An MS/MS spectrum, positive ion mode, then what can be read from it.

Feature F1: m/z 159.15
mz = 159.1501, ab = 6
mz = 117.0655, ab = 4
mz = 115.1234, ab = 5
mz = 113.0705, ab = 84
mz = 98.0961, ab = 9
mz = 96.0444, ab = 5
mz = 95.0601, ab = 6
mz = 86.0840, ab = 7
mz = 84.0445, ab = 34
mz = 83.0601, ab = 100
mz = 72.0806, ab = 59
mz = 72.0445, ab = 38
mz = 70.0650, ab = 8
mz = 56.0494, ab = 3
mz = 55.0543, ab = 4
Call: Fragments with one fitting formula: 98.0961 C6H12N+, 72.0806 C4H10N+, 72.0445 C3H6NO+, 70.0650 C4H8N+. No confident formula. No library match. It comes off at 720 s.

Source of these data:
Sample origin: Homo sapiens
Acquired on: Q Exactive
This injection: extract: chloroform/methanol/water (1:3:1); method: pHILIC, Q Exactive, positive mode MS/MS; clinical group: resistant hypertension patients; smoking: ExSmoker; material: urine
Dataset: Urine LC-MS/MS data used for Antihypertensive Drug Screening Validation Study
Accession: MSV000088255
